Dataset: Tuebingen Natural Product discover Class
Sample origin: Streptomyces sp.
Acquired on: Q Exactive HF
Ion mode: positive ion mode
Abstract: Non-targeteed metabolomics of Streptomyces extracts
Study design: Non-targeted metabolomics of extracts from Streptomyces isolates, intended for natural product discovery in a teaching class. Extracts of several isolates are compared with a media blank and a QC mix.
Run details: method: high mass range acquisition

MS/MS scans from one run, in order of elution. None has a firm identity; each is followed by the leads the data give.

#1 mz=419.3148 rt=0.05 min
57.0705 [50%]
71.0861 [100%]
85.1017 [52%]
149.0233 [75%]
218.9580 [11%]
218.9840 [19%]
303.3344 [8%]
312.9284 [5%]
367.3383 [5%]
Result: Ion C26H43O4+, likely [M+H]+ of C26H42O4; structure open. Class: Benzene and substituted derivatives. Confidence 0.96.
Peak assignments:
m/z 57.0705 C4H9+
m/z 71.0861 C5H11+
m/z 85.1017 C6H13+
m/z 149.0233 C8H5O3+
Possible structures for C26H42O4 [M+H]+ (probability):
Diisononyl phthalate, CC(C)CCCCCCOC(=O)c1ccccc1C(=O)OCCCCCCC(C)C: 0.30
Bis(3,5,5-trimethylhexyl) phthalate, CC(CCOC(=O)c1ccccc1C(=O)OCCC(C)CC(C)(C)C)CC(C)(C)C: 0.05
bis(2,4-dimethylheptyl) benzene-1,2-dicarboxylate, CCCC(C)CC(C)COC(=O)c1ccccc1C(=O)OCC(C)CC(C)CCC: 0.03
not listed: 0.62

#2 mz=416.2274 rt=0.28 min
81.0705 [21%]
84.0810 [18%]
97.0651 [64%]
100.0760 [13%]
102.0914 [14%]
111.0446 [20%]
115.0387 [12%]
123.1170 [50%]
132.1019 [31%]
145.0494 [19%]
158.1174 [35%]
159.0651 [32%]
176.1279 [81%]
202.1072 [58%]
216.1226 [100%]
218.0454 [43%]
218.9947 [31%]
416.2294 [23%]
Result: Tentative composition C20H34NO8+. Confidence 0.57.
Peak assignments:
m/z 81.0705 C6H9+
m/z 84.0810 C5H10N+
m/z 97.0651 C6H9O+
m/z 100.0760 C5H10NO+
m/z 102.0914 C5H12NO+
m/z 111.0446 C6H7O2+
m/z 115.0387 C5H7O3+
m/z 123.1170 C9H15+
m/z 132.1019 C6H14NO2+
m/z 145.0494 C6H9O4+
m/z 158.1174 C8H16NO2+
m/z 159.0651 C7H11O4+
m/z 176.1279 C8H18NO3+
m/z 202.1072 C9H16NO4+
m/z 216.1226 C10H18NO4+
m/z 218.0454 C11H8NO4+
m/z 416.2294 C20H34NO8+ precursor

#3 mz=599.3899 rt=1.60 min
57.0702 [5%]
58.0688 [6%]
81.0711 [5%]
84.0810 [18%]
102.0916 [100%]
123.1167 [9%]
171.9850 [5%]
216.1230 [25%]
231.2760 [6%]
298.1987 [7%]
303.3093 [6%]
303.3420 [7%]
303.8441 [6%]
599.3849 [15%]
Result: Small ions: 123.1167 C9H15+, 102.0916 C5H12NO+, 84.0810 C5H10N+. Tentative formulas, best first: C31H55N2O9+ 0.40. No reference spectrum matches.

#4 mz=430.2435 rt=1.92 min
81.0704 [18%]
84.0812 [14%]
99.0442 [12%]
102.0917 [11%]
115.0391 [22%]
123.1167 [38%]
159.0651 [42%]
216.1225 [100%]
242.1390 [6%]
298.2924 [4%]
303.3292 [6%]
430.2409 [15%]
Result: [M+H]+ of C21H35NO8; best candidate, uncertain: COC(=O)CCC(=O)OCCN1C(C)(C)CC(OC(=O)CCC(=O)OC)CC1(C)C. Class: Carboxylic acids and derivatives. Confidence 0.61.
Peak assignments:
m/z 81.0704 C6H9+
m/z 84.0812 C5H10N+
m/z 99.0442 C5H7O2+
m/z 102.0917 C5H12NO+
m/z 115.0391 C5H7O3+
m/z 123.1167 C9H15+
m/z 159.0651 C7H11O4+
m/z 216.1225 C10H18NO4+
m/z 242.1390 C12H20NO4+
m/z 430.2409 C21H36NO8+ precursor
Possible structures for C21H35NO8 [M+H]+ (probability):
COC(=O)CCC(=O)OCCN1C(C)(C)CC(OC(=O)CCC(=O)OC)CC1(C)C: 0.61
not listed: 0.39

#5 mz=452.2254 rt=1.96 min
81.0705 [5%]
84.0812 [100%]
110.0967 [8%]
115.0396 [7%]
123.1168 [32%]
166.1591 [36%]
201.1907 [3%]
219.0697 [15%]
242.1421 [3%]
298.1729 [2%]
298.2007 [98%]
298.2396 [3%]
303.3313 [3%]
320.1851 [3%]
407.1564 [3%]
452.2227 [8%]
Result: [M+Na]+ of C21H35NO8; best candidate, uncertain: COC(=O)CCC(=O)OCCN1C(C)(C)CC(OC(=O)CCC(=O)OC)CC1(C)C. Confidence 0.52.
Peak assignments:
m/z 81.0705 C6H9+
m/z 84.0812 C5H10N+
m/z 110.0967 C7H12N+
m/z 115.0396 C5H7O3+
m/z 123.1168 C9H15+
m/z 166.1591 C11H20N+
m/z 298.2007 C16H28NO4+
m/z 452.2227 C21H35NNaO8+ precursor
Possible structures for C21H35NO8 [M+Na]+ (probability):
COC(=O)CCC(=O)OCCN1C(C)(C)CC(OC(=O)CCC(=O)OC)CC1(C)C: 0.52
not listed: 0.48

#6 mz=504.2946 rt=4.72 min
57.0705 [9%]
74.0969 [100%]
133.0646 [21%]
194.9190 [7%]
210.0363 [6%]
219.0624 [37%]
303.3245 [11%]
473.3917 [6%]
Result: Small ions: 133.0646 C9H9O+, 74.0969 C4H12N+. No confident formula. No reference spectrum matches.

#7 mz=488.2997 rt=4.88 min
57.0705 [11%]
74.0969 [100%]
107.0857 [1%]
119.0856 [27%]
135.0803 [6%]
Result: Tentative formulas, best first: C28H42NO6+ 0.59. Under C28H42NO6+: assigned ions: 135.0803 C9H11O+, 119.0856 C9H11+, 74.0969 C4H12N+, 57.0705 C4H9+. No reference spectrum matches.

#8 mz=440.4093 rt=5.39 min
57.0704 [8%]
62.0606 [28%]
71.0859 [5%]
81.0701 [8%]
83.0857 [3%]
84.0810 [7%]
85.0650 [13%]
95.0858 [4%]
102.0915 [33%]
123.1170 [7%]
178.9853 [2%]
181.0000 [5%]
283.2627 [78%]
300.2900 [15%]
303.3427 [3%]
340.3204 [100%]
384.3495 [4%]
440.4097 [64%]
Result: Ion C27H54NO3+, likely [M+H]+ of C27H53NO3; structure open. Confidence 0.98.
Peak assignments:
m/z 57.0704 C4H9+
m/z 62.0606 C2H8NO+
m/z 71.0859 C5H11+
m/z 81.0701 C6H9+
m/z 84.0810 C5H10N+
m/z 85.0650 C5H9O+
m/z 95.0858 C7H11+
m/z 102.0915 C5H12NO+
m/z 123.1170 C9H15+
m/z 283.2627 C18H35O2+
m/z 300.2900 C18H38NO2+
m/z 440.4097 C27H54NO3+ precursor
Possible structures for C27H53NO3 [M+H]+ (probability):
CCCCCCCCCCCCCCCC(=O)OCCN1C(C)(C)CC(O)CC1(C)C (in silico): 0.20
not listed: 0.80

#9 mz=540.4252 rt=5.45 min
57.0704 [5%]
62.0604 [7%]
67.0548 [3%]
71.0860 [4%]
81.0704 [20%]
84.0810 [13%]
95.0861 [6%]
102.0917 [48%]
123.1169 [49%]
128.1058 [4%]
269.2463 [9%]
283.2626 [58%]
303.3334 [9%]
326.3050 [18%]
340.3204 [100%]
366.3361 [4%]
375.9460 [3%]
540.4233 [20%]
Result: Ion C31H58NO6+, likely [M+H]+ of C31H57NO6; structure open. Class: Fatty Acyls. Confidence 0.94.
Peak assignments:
m/z 57.0704 C4H9+
m/z 62.0604 C2H8NO+
m/z 71.0860 C5H11+
m/z 81.0704 C6H9+
m/z 84.0810 C5H10N+
m/z 95.0861 C7H11+
m/z 102.0917 C5H12NO+
m/z 123.1169 C9H15+
m/z 283.2626 C18H35O2+
m/z 326.3050 C20H40NO2+
m/z 540.4233 C31H58NO6+ precursor
Possible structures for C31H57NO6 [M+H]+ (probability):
CCCCCCCCCCCCCCCC(=O)OCCN1C(C)(C)CC(OC(=O)CCC(=O)O)CC1(C)C (in silico): 0.23
not listed: 0.77

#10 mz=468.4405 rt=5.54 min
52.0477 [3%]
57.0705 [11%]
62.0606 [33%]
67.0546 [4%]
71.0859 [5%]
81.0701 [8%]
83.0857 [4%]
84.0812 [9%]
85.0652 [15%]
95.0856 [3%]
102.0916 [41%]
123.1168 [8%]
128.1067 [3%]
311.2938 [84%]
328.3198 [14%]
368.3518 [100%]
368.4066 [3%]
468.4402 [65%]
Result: Likely CCCCCCCCCCCCCCCCCC(=O)OCCN1C(C)(C)CC(O)CC1(C)C or a close isomer (C29H57NO3, [M+H]+). Confidence 0.71.
Peak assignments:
m/z 57.0705 C4H9+
m/z 62.0606 C2H8NO+
m/z 71.0859 C5H11+
m/z 81.0701 C6H9+
m/z 84.0812 C5H10N+
m/z 85.0652 C5H9O+
m/z 102.0916 C5H12NO+
m/z 123.1168 C9H15+
m/z 368.3518 C23H46NO2+
m/z 468.4402 C29H58NO3+ precursor
Possible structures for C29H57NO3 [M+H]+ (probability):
CCCCCCCCCCCCCCCCCC(=O)OCCN1C(C)(C)CC(O)CC1(C)C: 0.71
not listed: 0.29

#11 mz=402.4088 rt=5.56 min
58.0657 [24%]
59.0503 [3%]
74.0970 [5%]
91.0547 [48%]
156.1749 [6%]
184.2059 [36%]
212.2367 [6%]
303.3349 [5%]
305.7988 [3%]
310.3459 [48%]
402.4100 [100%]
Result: Ion C28H52N+, likely [M]+ of C28H52N; structure open. Confidence 0.92.
Peak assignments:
m/z 58.0657 C3H8N+
m/z 74.0970 C4H12N+
m/z 91.0547 C7H7+
m/z 156.1749 C10H22N+
m/z 184.2059 C12H26N+
m/z 212.2367 C14H30N+
m/z 402.4100 C28H52N+ precursor
Possible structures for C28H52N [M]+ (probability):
benzyl-didecyl-methylazanium, CCCCCCCCCC[N+](C)(CCCCCCCCCC)Cc1ccccc1: 0.44
benzyl-dimethyl-nonadecylazanium, CCCCCCCCCCCCCCCCCCC[N+](C)(C)Cc1ccccc1: 0.07
not listed: 0.49

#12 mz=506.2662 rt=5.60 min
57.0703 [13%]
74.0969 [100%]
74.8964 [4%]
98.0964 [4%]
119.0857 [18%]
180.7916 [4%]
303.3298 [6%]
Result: Tentative formulas, best first: C27H41NO6P+ 0.78. The first would be C27H40NO6P as [M+H]+. Under C27H41NO6P+: peaks explained: 119.0857 C9H11+, 74.0969 C4H12N+, 57.0703 C4H9+. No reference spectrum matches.

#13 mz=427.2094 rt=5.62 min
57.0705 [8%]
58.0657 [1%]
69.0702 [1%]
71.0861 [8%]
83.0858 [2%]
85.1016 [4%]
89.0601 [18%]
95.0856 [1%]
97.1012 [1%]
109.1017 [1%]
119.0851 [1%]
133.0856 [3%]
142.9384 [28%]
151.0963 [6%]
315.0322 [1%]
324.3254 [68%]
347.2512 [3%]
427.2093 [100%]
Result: Small ions: 89.0601 C4H9O2+, 85.1016 C6H13+, 71.0861 C5H11+. No confident formula. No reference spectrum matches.

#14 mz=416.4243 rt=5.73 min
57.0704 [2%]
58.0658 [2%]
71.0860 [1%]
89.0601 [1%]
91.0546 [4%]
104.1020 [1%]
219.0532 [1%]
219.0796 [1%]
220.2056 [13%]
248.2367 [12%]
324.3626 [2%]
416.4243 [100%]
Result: Ion C29H54N+, likely [M]+ of C29H54N; structure open. Confidence 0.82.
Peak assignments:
m/z 57.0704 C4H9+
m/z 58.0658 C3H8N+
m/z 71.0860 C5H11+
m/z 91.0546 C7H7+
m/z 220.2056 C15H26N+
m/z 248.2367 C17H30N+
m/z 324.3626 C22H46N+
m/z 416.4243 C29H54N+ precursor
Possible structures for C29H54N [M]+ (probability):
4-decyl-1-tetradecylpyridin-1-ium, CCCCCCCCCCCCCC[n+]1ccc(CCCCCCCCCC)cc1: 0.24
3-decyl-1-tetradecylpyridin-1-ium, CCCCCCCCCCCCCC[n+]1cccc(CCCCCCCCCC)c1: 0.12
1,4-didodecylpyridin-1-ium, CCCCCCCCCCCCc1cc[n+](CCCCCCCCCCCC)cc1: 0.04
CCCCCCCCCCCCCC[N+](C)(C)CCCCCCCc1ccccc1 (in silico): 0.03
CCCCCCCCCCCC[N+](C)(C)CCCCCCCCCc1ccccc1 (in silico): 0.03
not listed: 0.54

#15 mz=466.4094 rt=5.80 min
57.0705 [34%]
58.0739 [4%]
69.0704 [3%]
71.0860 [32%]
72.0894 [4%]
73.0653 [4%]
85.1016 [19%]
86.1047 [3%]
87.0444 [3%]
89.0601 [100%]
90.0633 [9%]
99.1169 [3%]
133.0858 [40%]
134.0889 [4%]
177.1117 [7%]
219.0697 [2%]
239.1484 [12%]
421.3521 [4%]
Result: Tentatively CCCCCCCCCCCCCCCOCCOCCOCCOCCOCCO or a related isomer (C25H52O6, [M+NH4]+). Class: Organooxygen compounds. Confidence 0.56.
Peak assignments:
m/z 57.0705 C4H9+
m/z 71.0860 C5H11+
m/z 85.1016 C6H13+
m/z 239.1484 C10H23O6+
Possible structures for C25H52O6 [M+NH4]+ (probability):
CCCCCCCCCCCCCCCOCCOCCOCCOCCOCCO: 0.56
not listed: 0.44
